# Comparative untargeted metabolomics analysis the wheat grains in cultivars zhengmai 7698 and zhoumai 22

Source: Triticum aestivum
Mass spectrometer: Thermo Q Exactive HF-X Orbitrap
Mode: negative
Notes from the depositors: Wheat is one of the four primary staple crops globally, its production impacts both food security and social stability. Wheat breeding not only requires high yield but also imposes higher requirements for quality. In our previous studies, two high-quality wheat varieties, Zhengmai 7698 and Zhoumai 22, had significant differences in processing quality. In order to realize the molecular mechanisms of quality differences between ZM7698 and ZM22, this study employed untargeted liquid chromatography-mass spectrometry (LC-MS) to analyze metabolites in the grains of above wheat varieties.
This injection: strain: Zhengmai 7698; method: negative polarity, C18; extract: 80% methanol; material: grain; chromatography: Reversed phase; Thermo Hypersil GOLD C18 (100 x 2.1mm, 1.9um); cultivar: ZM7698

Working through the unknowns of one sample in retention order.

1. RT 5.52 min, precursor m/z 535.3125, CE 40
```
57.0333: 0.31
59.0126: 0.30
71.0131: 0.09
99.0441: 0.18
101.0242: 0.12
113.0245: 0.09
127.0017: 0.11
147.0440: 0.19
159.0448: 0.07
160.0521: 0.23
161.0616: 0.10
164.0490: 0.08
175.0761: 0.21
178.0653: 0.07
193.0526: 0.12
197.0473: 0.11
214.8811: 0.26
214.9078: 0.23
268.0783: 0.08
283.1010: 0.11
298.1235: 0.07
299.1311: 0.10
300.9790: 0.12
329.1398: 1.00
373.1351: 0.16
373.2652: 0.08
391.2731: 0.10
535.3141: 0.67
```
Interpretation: No formula scored well. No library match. The spectrum may be mixed.

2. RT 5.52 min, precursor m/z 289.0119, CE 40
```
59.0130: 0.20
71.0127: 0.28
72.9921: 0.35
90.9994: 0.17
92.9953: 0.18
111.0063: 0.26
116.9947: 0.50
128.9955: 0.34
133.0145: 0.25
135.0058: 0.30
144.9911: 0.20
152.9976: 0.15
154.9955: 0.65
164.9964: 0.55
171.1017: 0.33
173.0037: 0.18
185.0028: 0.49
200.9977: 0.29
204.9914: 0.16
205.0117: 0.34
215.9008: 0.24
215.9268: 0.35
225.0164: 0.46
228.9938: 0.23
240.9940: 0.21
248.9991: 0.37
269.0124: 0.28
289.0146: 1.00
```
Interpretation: No formula scored well. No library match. The spectrum may be mixed.

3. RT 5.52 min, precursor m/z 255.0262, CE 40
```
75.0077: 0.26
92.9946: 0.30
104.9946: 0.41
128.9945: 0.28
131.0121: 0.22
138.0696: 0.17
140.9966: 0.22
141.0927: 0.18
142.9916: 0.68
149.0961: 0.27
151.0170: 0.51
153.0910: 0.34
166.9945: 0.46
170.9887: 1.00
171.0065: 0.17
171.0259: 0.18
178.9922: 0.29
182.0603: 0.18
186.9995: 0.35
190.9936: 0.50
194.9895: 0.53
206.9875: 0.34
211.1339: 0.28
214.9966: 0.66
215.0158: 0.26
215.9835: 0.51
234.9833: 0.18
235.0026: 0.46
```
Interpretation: No formula scored well. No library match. The spectrum may be mixed.

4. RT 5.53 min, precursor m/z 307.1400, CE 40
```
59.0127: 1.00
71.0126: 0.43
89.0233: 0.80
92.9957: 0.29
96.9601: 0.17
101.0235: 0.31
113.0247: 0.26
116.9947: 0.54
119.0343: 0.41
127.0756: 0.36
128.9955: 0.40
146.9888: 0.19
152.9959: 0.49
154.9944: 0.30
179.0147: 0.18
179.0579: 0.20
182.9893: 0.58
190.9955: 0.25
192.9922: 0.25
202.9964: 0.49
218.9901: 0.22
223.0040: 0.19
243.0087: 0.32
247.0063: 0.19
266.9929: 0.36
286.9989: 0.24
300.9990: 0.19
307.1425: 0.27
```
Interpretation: The ion is C13H23O8-. Some main peaks are unassigned, so the spectrum may be mixed. The spectrum may be mixed.

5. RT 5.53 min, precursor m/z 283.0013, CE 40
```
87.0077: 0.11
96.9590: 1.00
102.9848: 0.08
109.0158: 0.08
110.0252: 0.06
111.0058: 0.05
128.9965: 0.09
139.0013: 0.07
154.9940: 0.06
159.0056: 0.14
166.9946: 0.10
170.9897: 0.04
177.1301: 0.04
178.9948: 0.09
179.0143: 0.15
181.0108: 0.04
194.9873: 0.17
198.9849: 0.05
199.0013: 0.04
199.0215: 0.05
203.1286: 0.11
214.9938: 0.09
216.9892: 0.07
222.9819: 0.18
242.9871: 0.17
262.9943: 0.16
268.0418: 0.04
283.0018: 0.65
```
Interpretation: No formula scored well. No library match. The spectrum may be mixed.

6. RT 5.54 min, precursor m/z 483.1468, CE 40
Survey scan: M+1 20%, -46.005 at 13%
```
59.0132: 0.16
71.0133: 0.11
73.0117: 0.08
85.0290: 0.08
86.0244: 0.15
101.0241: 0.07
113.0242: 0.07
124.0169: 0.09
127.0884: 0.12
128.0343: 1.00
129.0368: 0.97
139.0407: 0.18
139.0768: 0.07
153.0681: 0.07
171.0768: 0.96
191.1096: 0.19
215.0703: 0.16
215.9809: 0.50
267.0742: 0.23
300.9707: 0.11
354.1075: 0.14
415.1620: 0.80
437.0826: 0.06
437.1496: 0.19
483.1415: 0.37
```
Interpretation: No formula scored well. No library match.

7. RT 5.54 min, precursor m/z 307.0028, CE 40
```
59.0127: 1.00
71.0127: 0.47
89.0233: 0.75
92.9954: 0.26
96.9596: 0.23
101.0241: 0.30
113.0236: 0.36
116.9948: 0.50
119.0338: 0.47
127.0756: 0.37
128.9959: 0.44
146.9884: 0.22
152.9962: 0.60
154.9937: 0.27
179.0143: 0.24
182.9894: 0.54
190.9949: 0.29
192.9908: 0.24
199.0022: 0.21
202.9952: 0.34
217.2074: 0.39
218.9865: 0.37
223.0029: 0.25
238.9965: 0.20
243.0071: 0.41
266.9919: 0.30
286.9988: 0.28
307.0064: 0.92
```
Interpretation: Possibly a dimer of the ion at 152.9962. No formula scored well. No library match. The spectrum may be mixed.

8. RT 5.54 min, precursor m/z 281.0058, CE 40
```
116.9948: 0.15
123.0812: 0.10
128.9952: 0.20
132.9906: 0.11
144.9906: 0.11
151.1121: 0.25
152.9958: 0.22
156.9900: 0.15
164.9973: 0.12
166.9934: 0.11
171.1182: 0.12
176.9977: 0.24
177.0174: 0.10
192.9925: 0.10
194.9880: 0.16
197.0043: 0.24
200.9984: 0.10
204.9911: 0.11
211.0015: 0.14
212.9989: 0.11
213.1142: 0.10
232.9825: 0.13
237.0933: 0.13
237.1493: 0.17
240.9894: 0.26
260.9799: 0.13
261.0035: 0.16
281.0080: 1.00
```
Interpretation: No formula scored well. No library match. The spectrum may be mixed.

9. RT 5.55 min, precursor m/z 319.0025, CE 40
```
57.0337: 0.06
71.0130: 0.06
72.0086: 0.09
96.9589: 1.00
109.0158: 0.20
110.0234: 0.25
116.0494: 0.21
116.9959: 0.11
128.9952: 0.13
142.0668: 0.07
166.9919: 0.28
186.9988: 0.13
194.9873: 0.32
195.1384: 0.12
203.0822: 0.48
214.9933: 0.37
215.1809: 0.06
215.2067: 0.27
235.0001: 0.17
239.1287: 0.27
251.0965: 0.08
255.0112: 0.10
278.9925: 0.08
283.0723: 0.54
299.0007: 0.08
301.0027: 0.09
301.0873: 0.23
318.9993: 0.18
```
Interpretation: No formula scored well. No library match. The spectrum may be mixed.

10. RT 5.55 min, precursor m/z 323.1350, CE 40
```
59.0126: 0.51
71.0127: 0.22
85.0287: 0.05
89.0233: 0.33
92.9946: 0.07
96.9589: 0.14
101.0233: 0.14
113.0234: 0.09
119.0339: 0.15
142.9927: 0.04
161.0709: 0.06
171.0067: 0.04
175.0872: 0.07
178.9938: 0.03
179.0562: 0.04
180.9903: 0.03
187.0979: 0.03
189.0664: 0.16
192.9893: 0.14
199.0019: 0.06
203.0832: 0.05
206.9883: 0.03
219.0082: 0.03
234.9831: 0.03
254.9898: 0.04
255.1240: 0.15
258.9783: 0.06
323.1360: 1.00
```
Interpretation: No formula scored well. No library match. The spectrum may be mixed.

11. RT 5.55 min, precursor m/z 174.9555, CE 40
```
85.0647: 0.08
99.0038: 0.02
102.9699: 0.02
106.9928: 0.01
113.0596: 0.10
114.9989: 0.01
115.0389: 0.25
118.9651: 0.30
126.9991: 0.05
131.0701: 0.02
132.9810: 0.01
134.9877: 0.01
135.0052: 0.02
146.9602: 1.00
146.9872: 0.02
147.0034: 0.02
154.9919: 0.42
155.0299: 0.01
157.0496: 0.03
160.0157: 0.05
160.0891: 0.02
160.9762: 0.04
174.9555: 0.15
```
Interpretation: Neutral losses: CO to 146.9602. No formula scored well. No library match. The spectrum may be mixed.

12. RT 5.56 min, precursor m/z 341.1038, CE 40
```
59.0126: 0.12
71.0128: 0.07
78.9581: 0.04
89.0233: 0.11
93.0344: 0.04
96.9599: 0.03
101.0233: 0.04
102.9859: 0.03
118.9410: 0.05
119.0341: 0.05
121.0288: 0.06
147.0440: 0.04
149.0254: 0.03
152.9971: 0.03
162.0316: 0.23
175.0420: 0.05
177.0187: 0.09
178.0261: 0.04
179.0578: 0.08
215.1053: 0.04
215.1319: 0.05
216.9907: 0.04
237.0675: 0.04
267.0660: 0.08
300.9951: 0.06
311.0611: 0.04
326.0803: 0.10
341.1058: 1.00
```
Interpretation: No formula scored well. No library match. The spectrum may be mixed.

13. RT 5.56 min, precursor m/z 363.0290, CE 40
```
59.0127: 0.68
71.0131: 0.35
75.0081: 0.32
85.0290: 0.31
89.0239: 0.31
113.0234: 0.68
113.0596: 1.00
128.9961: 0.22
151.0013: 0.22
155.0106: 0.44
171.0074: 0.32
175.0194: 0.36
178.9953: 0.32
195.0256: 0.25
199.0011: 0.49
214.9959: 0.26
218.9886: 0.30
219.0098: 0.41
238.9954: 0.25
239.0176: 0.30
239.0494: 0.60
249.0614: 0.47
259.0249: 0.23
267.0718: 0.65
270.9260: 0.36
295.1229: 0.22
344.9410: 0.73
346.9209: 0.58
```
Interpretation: No formula scored well. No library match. The spectrum may be mixed.

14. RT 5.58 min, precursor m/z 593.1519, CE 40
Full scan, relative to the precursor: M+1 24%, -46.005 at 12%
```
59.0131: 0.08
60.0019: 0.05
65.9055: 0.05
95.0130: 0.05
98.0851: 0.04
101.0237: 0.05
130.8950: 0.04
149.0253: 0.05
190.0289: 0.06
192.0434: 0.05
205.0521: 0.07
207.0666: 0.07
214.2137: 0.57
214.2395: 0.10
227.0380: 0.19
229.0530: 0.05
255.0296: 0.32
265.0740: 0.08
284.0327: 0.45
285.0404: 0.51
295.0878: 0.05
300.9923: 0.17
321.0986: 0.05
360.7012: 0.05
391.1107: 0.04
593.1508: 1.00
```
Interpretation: The ion is C27H29O15-.

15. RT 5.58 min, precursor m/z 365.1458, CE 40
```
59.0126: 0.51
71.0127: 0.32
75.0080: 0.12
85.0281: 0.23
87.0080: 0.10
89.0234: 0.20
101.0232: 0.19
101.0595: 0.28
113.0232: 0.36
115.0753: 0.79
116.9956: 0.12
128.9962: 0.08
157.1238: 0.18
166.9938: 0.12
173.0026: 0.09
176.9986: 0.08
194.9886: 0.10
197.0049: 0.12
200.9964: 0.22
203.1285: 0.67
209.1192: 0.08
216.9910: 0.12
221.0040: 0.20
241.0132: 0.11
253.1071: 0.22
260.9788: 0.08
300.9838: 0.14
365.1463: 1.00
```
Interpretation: No formula scored well. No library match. The spectrum may be mixed.

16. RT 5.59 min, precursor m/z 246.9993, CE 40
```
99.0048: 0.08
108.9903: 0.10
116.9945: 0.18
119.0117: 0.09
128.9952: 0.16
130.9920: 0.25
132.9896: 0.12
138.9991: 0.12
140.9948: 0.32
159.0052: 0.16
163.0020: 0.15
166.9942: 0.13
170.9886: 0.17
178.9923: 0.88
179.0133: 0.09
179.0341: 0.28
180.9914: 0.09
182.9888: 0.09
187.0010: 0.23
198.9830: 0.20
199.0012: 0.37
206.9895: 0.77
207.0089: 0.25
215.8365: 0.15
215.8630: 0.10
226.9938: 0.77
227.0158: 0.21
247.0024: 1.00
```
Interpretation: No formula scored well. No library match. The spectrum may be mixed.

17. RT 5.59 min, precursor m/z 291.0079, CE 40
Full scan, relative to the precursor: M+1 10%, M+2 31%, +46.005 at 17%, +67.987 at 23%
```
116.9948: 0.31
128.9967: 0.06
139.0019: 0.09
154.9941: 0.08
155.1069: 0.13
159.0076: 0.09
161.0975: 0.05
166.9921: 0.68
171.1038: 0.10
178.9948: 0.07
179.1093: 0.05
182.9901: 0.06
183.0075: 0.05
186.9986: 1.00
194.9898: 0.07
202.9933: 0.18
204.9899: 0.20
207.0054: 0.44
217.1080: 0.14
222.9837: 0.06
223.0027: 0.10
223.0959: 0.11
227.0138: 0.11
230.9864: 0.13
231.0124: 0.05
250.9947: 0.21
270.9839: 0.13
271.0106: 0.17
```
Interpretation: Neutral losses: C2H4O2 to 230.9864. No formula scored well. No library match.

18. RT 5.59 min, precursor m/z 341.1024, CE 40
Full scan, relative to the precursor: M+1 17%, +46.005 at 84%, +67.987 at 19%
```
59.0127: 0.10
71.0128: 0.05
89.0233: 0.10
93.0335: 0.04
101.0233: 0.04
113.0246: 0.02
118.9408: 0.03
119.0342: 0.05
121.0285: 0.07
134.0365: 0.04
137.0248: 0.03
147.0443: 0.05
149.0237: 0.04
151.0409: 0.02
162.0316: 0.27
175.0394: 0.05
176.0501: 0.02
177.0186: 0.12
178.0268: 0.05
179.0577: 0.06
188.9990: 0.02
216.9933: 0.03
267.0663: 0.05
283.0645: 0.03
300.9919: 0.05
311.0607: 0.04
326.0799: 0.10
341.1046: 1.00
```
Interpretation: No formula scored well. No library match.

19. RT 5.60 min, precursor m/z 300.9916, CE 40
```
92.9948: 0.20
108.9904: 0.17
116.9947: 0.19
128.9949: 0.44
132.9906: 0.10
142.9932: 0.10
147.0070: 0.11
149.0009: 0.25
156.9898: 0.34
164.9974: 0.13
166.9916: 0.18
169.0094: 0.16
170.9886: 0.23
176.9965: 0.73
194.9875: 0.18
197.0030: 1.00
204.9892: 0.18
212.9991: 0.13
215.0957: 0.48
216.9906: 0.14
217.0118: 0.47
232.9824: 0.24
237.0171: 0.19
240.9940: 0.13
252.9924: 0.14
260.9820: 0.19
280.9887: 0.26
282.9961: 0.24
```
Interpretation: Likely metal adduct ion. (p = 0.53) The spectrum may be mixed.
